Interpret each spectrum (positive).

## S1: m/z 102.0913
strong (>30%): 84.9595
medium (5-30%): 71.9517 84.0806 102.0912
Tentative composition C5H12NO+. Much of the strong signal is not assigned to this ion. RT = 1.5 min

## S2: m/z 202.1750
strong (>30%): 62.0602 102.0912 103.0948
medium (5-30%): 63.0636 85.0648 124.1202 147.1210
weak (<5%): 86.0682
No confident formula. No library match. RT = 1.5 min

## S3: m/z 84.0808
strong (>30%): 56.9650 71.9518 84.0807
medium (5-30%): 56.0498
Composition C5H10N+; not identified further. RT = 1.5 min

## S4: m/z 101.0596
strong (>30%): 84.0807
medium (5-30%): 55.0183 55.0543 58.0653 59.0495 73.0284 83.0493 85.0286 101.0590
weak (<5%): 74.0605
Mass differences fit H2O to 83.0493, C2H4 to 73.0284, C2H2O to 59.0495, CH2O2 to 55.0543. No confident formula. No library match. RT = 1.5 min

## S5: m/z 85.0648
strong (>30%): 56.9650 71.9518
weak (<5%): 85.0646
Tentative composition C5H9O+. A better scan would help confirm this. RT = 1.5 min

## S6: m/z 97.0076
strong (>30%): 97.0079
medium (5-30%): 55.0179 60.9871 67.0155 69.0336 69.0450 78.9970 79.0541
Mass differences fit H2O to 78.9970, 2 H2O to 60.9871. No confident formula. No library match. RT = 1.5 min

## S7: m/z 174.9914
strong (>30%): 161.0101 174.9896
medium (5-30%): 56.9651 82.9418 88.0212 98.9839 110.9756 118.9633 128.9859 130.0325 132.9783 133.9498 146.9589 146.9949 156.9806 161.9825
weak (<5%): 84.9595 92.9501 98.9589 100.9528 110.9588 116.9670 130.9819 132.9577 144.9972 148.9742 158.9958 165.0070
Likely inorganic or metal-containing ion. Estimated probability 0.80. RT = 1.5 min

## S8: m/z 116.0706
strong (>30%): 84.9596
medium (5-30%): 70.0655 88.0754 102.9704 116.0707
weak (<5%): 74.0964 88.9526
Ion C5H10NO2+, likely [M+H]+ of C5H9NO2; structure open. Much of the strong signal is not assigned to this ion. RT = 1.5 min

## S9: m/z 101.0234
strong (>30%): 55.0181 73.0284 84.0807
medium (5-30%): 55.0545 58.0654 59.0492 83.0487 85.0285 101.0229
Mass differences fit CO to 73.0284, CH2O2 to 55.0181. No confident formula. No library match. RT = 1.5 min

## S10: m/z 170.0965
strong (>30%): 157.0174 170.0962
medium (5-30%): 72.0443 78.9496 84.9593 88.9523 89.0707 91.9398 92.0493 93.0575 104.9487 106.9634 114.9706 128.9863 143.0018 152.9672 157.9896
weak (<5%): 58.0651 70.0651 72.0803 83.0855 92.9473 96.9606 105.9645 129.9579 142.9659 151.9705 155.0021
Tentative composition C12H12N+. Much of the strong signal is not assigned to this ion. RT = 1.5 min

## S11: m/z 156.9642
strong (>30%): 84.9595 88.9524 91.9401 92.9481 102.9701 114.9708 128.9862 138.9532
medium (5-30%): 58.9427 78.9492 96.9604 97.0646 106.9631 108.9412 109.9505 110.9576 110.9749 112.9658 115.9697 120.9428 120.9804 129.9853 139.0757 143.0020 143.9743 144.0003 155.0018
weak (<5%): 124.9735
Likely inorganic or metal-containing ion. Estimated probability 0.80. RT = 1.5 min

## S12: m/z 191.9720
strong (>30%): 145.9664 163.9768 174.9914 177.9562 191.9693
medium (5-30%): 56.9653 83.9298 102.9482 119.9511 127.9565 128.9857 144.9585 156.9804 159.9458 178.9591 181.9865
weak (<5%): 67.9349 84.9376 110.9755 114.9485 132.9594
Likely inorganic or metal-containing ion. Estimated probability 0.80. RT = 1.5 min

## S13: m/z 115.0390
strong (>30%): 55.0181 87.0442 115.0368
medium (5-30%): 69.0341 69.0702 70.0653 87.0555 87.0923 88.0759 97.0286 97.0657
Mass differences fit CO to 87.0442, CH2O2 to 69.0341, C2H4O2 to 55.0181. No confident formula. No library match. RT = 1.5 min

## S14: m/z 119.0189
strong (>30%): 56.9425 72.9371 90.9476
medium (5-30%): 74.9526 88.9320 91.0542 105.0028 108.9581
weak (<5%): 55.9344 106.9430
Likely inorganic or metal-containing ion. Estimated probability 0.80. RT = 1.5 min

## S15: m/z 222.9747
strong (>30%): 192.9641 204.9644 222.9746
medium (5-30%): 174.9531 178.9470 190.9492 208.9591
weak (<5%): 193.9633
Likely inorganic or metal-containing ion. Estimated probability 0.80. RT = 1.5 min

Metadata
Source: Mus musculus
MS platform: Q Exactive HF
Material: pancreatic islets
Title: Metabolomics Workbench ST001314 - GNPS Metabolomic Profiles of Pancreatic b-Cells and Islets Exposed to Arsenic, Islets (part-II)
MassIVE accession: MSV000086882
